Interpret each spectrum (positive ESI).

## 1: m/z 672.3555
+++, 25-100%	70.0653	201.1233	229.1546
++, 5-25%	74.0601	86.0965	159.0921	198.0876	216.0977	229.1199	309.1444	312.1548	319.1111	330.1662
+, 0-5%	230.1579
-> By mass alone: 159.0921 C10H11N2+, 86.0965 C5H12N+, 74.0601 C3H8NO+, 70.0653 C4H8N+. Commonly read as 70.0653 (proline immonium), though other structures fit. No formula scored well. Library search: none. Observed at 191 s.

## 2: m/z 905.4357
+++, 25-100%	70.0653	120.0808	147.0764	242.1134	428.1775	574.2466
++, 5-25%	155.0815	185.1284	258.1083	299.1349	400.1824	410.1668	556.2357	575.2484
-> By mass alone: 155.0815 C7H11N2O2+, 147.0764 C5H11N2O3+, 120.0808 C8H10N+, 70.0653 C4H8N+. Commonly read as 120.0808 (phenylalanine immonium), 70.0653 (proline immonium), though other structures fit. No formula scored well. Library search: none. Observed at 189 s.

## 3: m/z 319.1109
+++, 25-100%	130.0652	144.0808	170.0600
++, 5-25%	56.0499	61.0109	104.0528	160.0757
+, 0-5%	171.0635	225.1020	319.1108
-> Ion formula probably C16H19N2O3S+. Estimated probability 0.68. Observed at 190 s.
Candidates for C16H20N2O4S [M+H-H2O]+, with the chance of each: CSCCC(NC(=O)C(O)Cc1c[nH]c2ccccc12)C(=O)O (in silico), p=0.18 | something else, p=0.82
Peak assignments: 319.1108 precursor | 170.0600 C11H8NO+ | 160.0757 C10H10NO+ | 144.0808 C10H10N+ | 130.0652 C9H8N+ | 104.0528 C4H10NS+ | 61.0109 C2H5S+ | 56.0499 C3H6N+

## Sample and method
Study organism: Mammalia
Acquired on: Q Exactive
Extract: 50% methanol
Method: LC-MS/MS, Q Exactive, DDA
Material: in vitro digested food
Dataset: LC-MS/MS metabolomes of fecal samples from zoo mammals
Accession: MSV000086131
